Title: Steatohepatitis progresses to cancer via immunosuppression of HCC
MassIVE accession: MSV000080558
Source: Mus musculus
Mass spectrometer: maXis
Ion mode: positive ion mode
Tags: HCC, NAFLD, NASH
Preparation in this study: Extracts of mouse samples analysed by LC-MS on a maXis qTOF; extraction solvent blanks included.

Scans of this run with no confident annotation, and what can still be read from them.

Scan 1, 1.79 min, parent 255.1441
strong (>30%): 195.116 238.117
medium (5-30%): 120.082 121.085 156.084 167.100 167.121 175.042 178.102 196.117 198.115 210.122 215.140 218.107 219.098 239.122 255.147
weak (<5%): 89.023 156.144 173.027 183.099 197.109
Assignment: Composition C11H19N4O3+; not identified further. A better scan would help confirm this.

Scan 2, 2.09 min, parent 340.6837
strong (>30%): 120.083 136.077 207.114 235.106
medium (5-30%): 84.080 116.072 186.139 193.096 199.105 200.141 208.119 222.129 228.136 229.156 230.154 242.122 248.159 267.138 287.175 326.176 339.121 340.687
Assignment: Fragments with one fitting formula: 116.072 C5H10NO2+, 84.080 C5H10N+. No confident formula. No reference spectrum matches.

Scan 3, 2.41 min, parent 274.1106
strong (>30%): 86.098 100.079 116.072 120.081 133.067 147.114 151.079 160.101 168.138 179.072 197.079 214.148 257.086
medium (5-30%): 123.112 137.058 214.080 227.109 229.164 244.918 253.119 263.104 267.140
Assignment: Precursor loses NH3 to 257.086. Fragments with one fitting formula: 120.081 C8H10N+, 116.072 C5H10NO2+. Possible markers: 120.081 (phenylalanine immonium). No confident formula. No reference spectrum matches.

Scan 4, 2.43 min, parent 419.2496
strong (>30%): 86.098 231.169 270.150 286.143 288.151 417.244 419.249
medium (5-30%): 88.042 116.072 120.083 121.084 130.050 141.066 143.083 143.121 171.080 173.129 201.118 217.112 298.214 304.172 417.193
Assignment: Fragments with one fitting formula: 141.066 C6H9N2O2+, 130.050 C5H8NO3+. No confident formula. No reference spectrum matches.

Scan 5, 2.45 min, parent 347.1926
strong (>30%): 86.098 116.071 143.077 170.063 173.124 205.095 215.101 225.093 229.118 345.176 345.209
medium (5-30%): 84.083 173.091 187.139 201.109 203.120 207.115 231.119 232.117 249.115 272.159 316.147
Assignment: Best ion formula, uncertain: C17H28N2NaO4+. Another ion of the same compound would help confirm this.

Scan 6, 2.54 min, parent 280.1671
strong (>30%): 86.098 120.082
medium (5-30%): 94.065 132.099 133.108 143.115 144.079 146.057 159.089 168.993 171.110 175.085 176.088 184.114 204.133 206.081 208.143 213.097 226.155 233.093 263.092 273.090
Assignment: Fragments with one fitting formula: 120.082 C8H10N+, 94.065 C6H8N+. Possible markers: 120.082 (phenylalanine immonium). No confident formula. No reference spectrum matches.

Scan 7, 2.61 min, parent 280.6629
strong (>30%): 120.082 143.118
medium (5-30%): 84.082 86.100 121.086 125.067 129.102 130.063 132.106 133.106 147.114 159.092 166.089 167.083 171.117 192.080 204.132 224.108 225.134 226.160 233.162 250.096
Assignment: No confident formula. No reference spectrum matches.

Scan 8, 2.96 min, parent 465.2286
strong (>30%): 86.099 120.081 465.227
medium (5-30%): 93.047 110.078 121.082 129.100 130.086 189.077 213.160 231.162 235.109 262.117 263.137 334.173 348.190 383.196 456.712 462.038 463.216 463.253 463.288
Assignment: Fragments with one fitting formula: 120.081 C8H10N+. Possible markers: 120.081 (phenylalanine immonium). No confident formula. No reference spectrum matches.
